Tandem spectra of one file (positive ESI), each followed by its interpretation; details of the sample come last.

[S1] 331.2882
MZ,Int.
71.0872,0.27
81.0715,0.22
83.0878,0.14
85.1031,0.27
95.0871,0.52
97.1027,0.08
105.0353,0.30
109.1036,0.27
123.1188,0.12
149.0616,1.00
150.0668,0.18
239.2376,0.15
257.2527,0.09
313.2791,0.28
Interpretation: Tentative composition C19H39O4+. This scan alone may not settle the call. tR 7.9 min.

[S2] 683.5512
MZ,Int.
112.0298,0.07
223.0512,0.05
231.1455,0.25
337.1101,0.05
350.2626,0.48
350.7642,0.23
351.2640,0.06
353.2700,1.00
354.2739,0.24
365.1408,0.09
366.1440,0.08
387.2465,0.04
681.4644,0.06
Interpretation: Tentative composition C38H76NaO8+. This scan alone may not settle the call. tR 7.9 min.

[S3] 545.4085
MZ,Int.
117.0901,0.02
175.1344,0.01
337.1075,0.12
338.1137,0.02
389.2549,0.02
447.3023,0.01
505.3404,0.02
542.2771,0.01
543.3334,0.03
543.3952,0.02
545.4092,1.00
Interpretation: Tentative composition C28H58NaO8+. This ion alone may not settle the call. tR 7.9 min.

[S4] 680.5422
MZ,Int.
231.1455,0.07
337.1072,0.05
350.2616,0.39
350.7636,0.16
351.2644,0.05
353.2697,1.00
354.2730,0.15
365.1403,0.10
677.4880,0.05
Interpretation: Ranked ion formulas (unconfirmed): C35H74N3O9+ (score 0.08, explains 77%). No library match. tR 8.0 min.

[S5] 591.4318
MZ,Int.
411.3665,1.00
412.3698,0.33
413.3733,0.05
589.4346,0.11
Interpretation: C35H59O7+; most likely C35H58O7 as [M+H]+. No structure assigned. This scan alone may not settle the call. (p = 0.76). tR 8.0 min.
Annotated peaks: 411.3665 = C29H47O+ loss of C6H12O6
Chance of each structure for C35H58O7 [M+H]+: CCC(CCC(C)C1CCC2C3C(=O)C=C4CC(OC5OC(CO)C(O)C(O)C5O)CCC4(C)C3CCC12C)C(C)C (0.34); none of these (0.66)

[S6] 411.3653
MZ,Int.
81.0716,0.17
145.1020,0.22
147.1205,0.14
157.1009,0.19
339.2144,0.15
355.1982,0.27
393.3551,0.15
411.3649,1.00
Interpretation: Tentative composition C29H47O+. This scan alone may not settle the call. (p = 0.73). tR 8.0 min.
Annotated peaks: 411.3649 = C29H47O+ precursor; 393.3551 = C29H45+ loss of H2O; 157.1009 = C12H13+; 145.1020 = C11H13+; 81.0716 = C6H9+
Chance of each structure for C29H46O [M+H]+: CCC(C=CC(C)C1CCC2C3CC(=O)C4CC=CCC4(C)C3CCC12C)C(C)C (0.06); CCC(C=CC(C)C1CCC2C3CC(=O)C45CC4CCC5(C)C3CCC12C)C(C)C (0.06); 7-dehydroporiferasterol, CCC(C=CC(C)C1CCC2C3=CC=C4CC(O)CCC4(C)C3CCC21C)C(C)C (0.06); Stigmasta-4,6-dien-3-one, CCC(CCC(C)C1CCC2C3C=CC4=CC(=O)CCC4(C)C3CCC12C)C(C)C (0.03); none of these (0.79)

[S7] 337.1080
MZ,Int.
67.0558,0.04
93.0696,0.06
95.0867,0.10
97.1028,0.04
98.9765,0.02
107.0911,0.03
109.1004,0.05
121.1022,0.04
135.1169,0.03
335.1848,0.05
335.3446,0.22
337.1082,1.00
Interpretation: C18H18NaO5+; most likely C18H18O5 as [M+Na]+. No structure assigned. This scan alone may not settle the call. (p = 0.73). tR 8.0 min.
Annotated peaks: 337.1082 = C18H18NaO5+ precursor; 135.1169 = C10H15+; 121.1022 = C9H13+; 97.1028 = C7H13+; 95.0867 = C7H11+; 93.0696 = C7H9+; 67.0558 = C5H7+

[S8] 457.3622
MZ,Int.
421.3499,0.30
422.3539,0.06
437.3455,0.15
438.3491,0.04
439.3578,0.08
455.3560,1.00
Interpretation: Tentative composition C30H47O3+. What was isolated is the M+2 isotope of that ion. (p = 0.65). tR 8.1 min.

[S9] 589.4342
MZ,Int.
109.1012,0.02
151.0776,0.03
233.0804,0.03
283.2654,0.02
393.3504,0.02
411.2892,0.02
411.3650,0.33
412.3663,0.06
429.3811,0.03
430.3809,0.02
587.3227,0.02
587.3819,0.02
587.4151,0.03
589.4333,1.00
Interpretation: Tentative composition C30H62NaO9+. This ion alone may not settle the call. tR 8.1 min.

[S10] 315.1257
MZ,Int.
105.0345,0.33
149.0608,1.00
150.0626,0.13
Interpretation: [M+H]+ of C18H18O5; probably Diethylene glycol dibenzoate, O=C(OCCOCCOC(=O)c1ccccc1)c1ccccc1 or a near isomer. (p = 0.89). tR 8.2 min.
Annotated peaks: 149.0608 = C9H9O2+ loss of C9H10O3; 105.0345 = C7H5O+
Chance of each structure for C18H18O5 [M+H]+: Diethylene glycol dibenzoate, O=C(OCCOCCOC(=O)c1ccccc1)c1ccccc1 (0.45); none of these (0.55)

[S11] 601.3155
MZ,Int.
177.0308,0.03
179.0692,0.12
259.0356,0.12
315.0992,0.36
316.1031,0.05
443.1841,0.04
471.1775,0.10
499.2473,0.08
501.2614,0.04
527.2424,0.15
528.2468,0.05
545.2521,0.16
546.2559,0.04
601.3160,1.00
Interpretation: C28H51NaO10P+; most likely C28H51O10P as [M+Na]+. No structure assigned. This scan alone may not settle the call. (p = 0.78). tR 8.3 min.
Annotated peaks: 601.3160 = C28H51NaO10P+ precursor; 545.2521 = C24H43NaO10P+ loss of C4H8; 527.2424 = C24H41NaO9P+ loss of C4H10O; 471.1775 = C20H33NaO9P+ loss of C8H18O

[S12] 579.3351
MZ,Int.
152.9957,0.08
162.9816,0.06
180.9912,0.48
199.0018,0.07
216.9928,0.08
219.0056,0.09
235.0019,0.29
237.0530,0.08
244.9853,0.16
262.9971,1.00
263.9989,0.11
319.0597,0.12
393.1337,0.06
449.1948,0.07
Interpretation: Tentative composition C28H52O10P+. This scan alone may not settle the call. tR 8.3 min.

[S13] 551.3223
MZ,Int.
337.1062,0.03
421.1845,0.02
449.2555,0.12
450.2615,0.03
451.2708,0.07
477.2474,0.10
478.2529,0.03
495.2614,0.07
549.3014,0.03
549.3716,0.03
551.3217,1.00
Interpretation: Tentative composition C33H44FN2O4+. This scan alone may not settle the call. (p = 0.71). tR 8.4 min.
Annotated peaks: 551.3217 = C33H44FN2O4+ precursor; 495.2614 = C29H36FN2O4+ loss of C4H8; 477.2474 = C30H34FO4+ loss of C3H10N2; 421.1845 = C26H26FO4+ loss of C7H18N2
Chance of each structure for C33H43FN2O4 [M+H]+: Cc1nc2c(cc(C3CCC(C)(C)CC3)n2C)c(-c2cc(F)c3c(c2C)CCCO3)c1C(OC(C)(C)C)C(=O)O (0.27); none of these (0.73)

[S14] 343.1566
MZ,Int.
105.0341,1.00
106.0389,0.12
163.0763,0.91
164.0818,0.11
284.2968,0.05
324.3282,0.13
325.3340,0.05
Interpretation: [M+H]+ of C20H22O5; best candidate, uncertain: Di(propylene glycol) dibenzoate, CC(COCC(C)OC(=O)c1ccccc1)OC(=O)c1ccccc1. Likely class: Benzene and substituted derivatives. (p = 0.60). tR 8.5 min.
Annotated peaks: 163.0763 = C10H11O2+ loss of C10H12O3; 105.0341 = C7H5O+
Chance of each structure for C20H22O5 [M+H]+: Di(propylene glycol) dibenzoate, CC(COCC(C)OC(=O)c1ccccc1)OC(=O)c1ccccc1 (0.60); 2-(2-benzoyloxypropoxy)propyl benzoate, CC(COC(=O)c1ccccc1)OCC(C)OC(=O)c1ccccc1 (0.11); 3-(3-benzoyloxypropoxy)propyl benzoate, O=C(OCCCOCCCOC(=O)c1ccccc1)c1ccccc1 (0.10); 2-(1-benzoyloxypropan-2-yloxy)propyl benzoate, CC(COC(=O)c1ccccc1)OC(C)COC(=O)c1ccccc1 (0.09); none of these (0.10)

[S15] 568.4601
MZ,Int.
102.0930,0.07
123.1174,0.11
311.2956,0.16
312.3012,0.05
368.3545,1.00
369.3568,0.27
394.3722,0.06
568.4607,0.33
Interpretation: C33H62NO6+; most likely C33H61NO6 as [M+H]+. No structure assigned. (p = 0.88). tR 8.6 min.
Annotated peaks: 568.4607 = C33H62NO6+ precursor; 394.3722 = C25H48NO2+ loss of C8H14O4; 368.3545 = C23H46NO2+; 311.2956 = C20H39O2+; 123.1174 = C9H15+; 102.0930 = C5H12NO+
Chance of each structure for C33H61NO6 [M+H]+: CCCCCCCCCCCCCCCCCC(=O)OCCN1C(C)(C)CC(OC(=O)CCC(=O)O)CC1(C)C (in silico) (0.22); none of these (0.78)

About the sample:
Sample origin: Homo sapiens
Mass spectrometer: maXis
Study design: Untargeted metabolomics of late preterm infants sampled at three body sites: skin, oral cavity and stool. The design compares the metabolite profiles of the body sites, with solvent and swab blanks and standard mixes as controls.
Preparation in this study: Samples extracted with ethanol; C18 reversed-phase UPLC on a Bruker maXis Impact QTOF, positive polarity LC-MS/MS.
Clinical group: healthy late preterm infant
Method: C18 RP-UPLC maXis Impact positive mode
Material: feces
Repository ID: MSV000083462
